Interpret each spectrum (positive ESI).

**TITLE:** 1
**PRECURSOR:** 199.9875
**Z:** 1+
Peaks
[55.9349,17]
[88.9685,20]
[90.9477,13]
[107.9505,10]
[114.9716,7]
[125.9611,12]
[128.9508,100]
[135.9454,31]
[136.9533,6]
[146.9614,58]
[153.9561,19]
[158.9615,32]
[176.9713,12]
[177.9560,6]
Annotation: Likely inorganic or metal-containing ion. tR 421 s.

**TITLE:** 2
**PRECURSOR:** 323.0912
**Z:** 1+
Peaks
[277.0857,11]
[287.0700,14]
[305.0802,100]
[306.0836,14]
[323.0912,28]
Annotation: [M+H]+ of C19H14O5; probably Tetrangomycin, CC1(O)CC(=O)c2c(ccc3c2C(=O)c2cccc(O)c2C3=O)C1 or a near isomer. Likely class: Angucyclines. tR 424 s.
Peak formulas, by exact mass: m/z 277.0857 C18H13O3+ | m/z 287.0700 C19H11O3+ | m/z 305.0802 C19H13O4+ | m/z 323.0912 C19H15O5+ precursor
Chance of each structure for C19H14O5 [M+H]+: 1-acetyl-4-hydroxy-2-(2-oxopropyl)anthracene-9,10-dione, CC(=O)Cc1cc(O)c2c(c1C(C)=O)C(=O)c1ccccc1C2=O (0.17) | Tetrangomycin, CC1(O)CC(=O)c2c(ccc3c2C(=O)c2cccc(O)c2C3=O)C1 (0.16) | CC1(O)CCc2c(ccc3c2C(=O)c2cccc(O)c2C3=O)C1=O (0.12) | O=C1c2ccc3c(c2C(=O)c2cccc(O)c21)C(=O)CC(CO)C3 (0.05) | not listed (0.50)

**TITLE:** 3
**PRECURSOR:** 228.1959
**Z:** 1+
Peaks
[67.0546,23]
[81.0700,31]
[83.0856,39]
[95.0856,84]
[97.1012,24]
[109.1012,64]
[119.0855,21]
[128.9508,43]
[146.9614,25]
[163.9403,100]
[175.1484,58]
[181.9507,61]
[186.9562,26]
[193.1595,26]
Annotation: The ion is C13H26NO2+. tR 424 s.
Peak formulas, by exact mass: m/z 67.0546 C5H7+ | m/z 81.0700 C6H9+ | m/z 83.0856 C6H11+ | m/z 95.0856 C7H11+ | m/z 97.1012 C7H13+ | m/z 109.1012 C8H13+ | m/z 119.0855 C9H11+ | m/z 175.1484 C13H19+ | m/z 193.1595 C13H21O+

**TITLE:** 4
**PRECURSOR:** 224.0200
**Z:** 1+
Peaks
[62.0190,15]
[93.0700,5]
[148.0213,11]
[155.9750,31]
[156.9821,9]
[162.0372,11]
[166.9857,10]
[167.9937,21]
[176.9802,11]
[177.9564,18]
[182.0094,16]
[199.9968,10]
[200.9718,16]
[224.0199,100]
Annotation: Likely inorganic or metal-containing ion. tR 424 s.

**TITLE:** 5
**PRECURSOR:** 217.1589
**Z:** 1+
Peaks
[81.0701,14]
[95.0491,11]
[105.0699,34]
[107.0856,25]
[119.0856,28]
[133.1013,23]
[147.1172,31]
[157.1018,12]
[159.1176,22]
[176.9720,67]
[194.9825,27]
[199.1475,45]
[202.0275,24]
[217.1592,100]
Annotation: The ion is C15H21O+. Likely class: Prenol lipids. tR 425 s.
Peak formulas, by exact mass: m/z 81.0701 C6H9+ | m/z 95.0491 C6H7O+ | m/z 105.0699 C8H9+ | m/z 107.0856 C8H11+ | m/z 119.0856 C9H11+ | m/z 133.1013 C10H13+ | m/z 147.1172 C11H15+ | m/z 157.1018 C12H13+ | m/z 159.1176 C12H15+ | m/z 199.1475 C15H19+ | m/z 217.1592 C15H21O+ precursor

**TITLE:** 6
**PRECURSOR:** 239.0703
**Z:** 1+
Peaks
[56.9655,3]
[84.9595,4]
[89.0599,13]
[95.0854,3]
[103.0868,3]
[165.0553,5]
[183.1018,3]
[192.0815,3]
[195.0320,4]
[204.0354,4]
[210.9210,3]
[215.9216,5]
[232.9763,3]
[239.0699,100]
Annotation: Ion formula probably C15H11O3+. tR 425 s.

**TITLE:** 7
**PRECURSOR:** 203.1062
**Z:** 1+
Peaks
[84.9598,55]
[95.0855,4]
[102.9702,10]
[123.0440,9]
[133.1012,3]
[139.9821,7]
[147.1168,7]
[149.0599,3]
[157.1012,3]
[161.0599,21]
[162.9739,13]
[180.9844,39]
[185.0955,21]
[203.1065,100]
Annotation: Precursor loses H2O to 185.0955, C3H6 to 161.0599. By mass alone: 147.1168 C11H15+, 123.0440 C7H7O2+, 95.0855 C7H11+. tR 426 s.

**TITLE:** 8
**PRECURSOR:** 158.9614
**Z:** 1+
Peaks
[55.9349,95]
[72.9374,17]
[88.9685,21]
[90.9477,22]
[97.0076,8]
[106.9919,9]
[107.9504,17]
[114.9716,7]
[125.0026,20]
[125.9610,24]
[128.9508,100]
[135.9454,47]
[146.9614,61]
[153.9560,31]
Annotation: Likely inorganic or metal-containing ion. tR 426 s.

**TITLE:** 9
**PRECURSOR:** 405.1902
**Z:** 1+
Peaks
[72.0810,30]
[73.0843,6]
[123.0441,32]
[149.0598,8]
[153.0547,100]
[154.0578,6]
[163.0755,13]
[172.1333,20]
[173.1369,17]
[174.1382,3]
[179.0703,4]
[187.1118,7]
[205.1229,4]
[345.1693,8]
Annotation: Tentatively COc1cc(CCC(CCCCc2ccc(O)c(O)c2)OC(C)=O)cc(O)c1O or a related isomer (C22H28O7, [M+H]+). tR 427 s.
Peak formulas, by exact mass: m/z 123.0441 C7H7O2+ | m/z 149.0598 C9H9O2+ | m/z 153.0547 C8H9O3+ | m/z 163.0755 C10H11O2+ | m/z 187.1118 C13H15O+ | m/z 205.1229 C13H17O2+ | m/z 345.1693 C20H25O5+
Chance of each structure for C22H28O7 [M+H]+: COc1cc(CCC(CCCCc2ccc(O)c(O)c2)OC(C)=O)cc(O)c1O (0.45) | not listed (0.55)

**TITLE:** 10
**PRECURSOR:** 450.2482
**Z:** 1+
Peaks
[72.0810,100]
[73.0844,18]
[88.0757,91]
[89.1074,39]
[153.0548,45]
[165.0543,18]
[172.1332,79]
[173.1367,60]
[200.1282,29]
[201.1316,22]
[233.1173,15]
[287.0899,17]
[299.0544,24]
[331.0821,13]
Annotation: Ion formula probably C24H36NO7+. tR 427 s.
Peak formulas, by exact mass: m/z 153.0548 C8H9O3+ | m/z 165.0543 C9H9O3+ | m/z 172.1332 C9H18NO2+ | m/z 200.1282 C10H18NO3+ | m/z 233.1173 C14H17O3+

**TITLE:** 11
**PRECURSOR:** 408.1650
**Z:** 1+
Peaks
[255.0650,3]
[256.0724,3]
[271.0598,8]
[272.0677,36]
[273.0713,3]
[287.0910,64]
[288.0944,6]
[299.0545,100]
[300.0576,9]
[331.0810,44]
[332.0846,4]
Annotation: Likely formula C20H22O8 ([M+NH4]+, ion C20H26NO8+). tR 428 s.
Peak formulas, by exact mass: m/z 272.0677 C15H12O5+• | m/z 287.0910 C16H15O5+ | m/z 331.0810 C17H15O7+
Chance of each structure for C20H22O8 [M+NH4]+: CCCOC(=O)c1c(O)cc(C)cc1Oc1c(OC)cc(O)cc1C(=O)OC (in silico) (0.20) | not listed (0.80)

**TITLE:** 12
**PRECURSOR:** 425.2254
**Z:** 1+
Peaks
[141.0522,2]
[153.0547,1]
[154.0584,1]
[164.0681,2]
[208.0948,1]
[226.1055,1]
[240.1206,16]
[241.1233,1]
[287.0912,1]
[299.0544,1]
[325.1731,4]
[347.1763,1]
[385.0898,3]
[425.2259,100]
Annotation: Likely formula C19H34N2O7 ([M+Na]+, ion C19H34N2NaO7+). Likely class: Peptidomimetics. Another ion of the same compound would help confirm this. tR 428 s.
Peak formulas, by exact mass: m/z 141.0522 C5H10NaO3+ | m/z 153.0547 C8H9O3+ | m/z 164.0681 C7H11NNaO2+ | m/z 208.0948 C9H15NNaO3+ | m/z 226.1055 C9H17NNaO4+ | m/z 240.1206 C10H19NNaO4+ | m/z 325.1731 C14H26N2NaO5+ | m/z 425.2259 C19H34N2NaO7+ precursor

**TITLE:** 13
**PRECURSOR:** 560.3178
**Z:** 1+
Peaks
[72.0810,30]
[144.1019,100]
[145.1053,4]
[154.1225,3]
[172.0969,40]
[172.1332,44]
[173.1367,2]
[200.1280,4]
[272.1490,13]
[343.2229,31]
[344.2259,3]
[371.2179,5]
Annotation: Tentatively CC(OC(=O)C(NC(=O)C(OC(=O)C(NC(=O)C(C)OC(=O)C(N)C(C)C)C(C)C)C(C)C)C(C)C)C(=O)O or a related isomer (C26H45N3O10, [M+H]+). Likely class: Peptidomimetics. tR 429 s.
Peak formulas, by exact mass: m/z 72.0810 C4H10N+ | m/z 144.1019 C7H14NO2+ | m/z 172.0969 C8H14NO3+ | m/z 172.1332 C9H18NO2+ | m/z 272.1490 C13H22NO5+ | m/z 343.2229 C17H31N2O5+ | m/z 371.2179 C18H31N2O6+
Chance of each structure for C26H45N3O10 [M+H]+: CC(O)C(=O)NC(C(=O)OC(C(=O)NC(C(=O)OC(C)C(=O)NC(C(=O)O)C(C)C)C(C)C)C(C)C)C(C)C (0.18) | CC(OC(=O)C(NC(=O)C(OC(=O)C(NC(=O)C(C)OC(=O)C(N)C(C)C)C(C)C)C(C)C)C(C)C)C(=O)O (0.05) | not listed (0.77)

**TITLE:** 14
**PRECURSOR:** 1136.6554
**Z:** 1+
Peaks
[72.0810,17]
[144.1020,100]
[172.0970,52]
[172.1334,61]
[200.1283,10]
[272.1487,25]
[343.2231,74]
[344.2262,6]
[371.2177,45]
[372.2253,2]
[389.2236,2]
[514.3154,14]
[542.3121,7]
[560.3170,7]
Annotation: [2M+NH4]+ of C26H45N3O10; probably CC(O)C(=O)NC(C(=O)OC(C(=O)NC(C(=O)OC(C)C(=O)NC(C(=O)O)C(C)C)C(C)C)C(C)C)C(C)C or a near isomer. Another ion of the same compound would help confirm this. tR 430 s.
Peak formulas, by exact mass: m/z 72.0810 C4H10N+ | m/z 144.1020 C7H14NO2+ | m/z 172.0970 C8H14NO3+ | m/z 172.1334 C9H18NO2+ | m/z 200.1283 C10H18NO3+ | m/z 272.1487 C13H22NO5+

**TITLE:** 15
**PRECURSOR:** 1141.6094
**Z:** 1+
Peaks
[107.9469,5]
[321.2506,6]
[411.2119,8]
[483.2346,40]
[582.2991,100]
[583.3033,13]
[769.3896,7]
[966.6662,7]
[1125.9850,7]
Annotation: The ion is C52H90N6NaO20+. Another ion of the same compound would help confirm this. Much of the strong signal is not assigned to this ion. tR 430 s.

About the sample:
MS platform: Q-Exactive plus
Dose: concentration level 1
Material: NIH standard mixture
Method: MS1 resolution 17K, TOP8
Run type: standard
Title: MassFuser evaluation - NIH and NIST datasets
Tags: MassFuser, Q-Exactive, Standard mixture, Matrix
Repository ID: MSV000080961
